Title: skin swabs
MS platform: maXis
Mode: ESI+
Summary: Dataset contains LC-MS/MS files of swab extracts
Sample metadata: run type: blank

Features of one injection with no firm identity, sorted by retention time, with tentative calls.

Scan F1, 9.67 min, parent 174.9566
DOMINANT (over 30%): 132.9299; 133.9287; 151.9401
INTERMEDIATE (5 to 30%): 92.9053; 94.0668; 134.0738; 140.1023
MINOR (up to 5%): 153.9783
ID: Likely inorganic or metal-containing ion. Estimated probability 0.80.

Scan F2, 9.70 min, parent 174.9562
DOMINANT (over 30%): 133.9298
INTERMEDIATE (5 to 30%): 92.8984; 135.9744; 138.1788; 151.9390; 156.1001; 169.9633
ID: Likely inorganic or metal-containing ion. This scan alone may not settle the call. Estimated probability 0.78.

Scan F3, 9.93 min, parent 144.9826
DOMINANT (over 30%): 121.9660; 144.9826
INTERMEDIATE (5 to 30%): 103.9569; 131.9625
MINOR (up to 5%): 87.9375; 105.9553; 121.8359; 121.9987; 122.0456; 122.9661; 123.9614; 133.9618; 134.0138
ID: Likely inorganic or metal-containing ion. Estimated probability 0.80.

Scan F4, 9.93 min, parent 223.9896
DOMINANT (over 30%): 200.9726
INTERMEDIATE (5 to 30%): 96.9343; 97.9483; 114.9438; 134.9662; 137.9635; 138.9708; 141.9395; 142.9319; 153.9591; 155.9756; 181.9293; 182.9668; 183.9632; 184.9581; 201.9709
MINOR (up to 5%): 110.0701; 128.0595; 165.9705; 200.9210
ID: Likely inorganic or metal-containing ion. This scan alone may not settle the call. Estimated probability 0.77.

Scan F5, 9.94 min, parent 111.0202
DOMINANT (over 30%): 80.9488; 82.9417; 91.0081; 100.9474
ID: Tentative composition C2H8O3P+.

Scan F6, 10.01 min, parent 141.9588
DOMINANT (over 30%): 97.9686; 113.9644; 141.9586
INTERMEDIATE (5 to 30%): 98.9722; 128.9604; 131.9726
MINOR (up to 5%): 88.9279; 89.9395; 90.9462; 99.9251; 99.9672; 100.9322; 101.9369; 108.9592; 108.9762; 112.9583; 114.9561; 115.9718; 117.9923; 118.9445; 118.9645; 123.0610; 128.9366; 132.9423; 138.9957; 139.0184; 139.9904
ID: Likely inorganic or metal-containing ion. Estimated probability 0.80.

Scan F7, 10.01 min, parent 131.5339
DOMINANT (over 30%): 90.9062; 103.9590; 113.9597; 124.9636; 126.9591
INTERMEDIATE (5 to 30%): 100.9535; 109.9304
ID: Likely inorganic or metal-containing ion. This scan alone may not settle the call. Estimated probability 0.71.
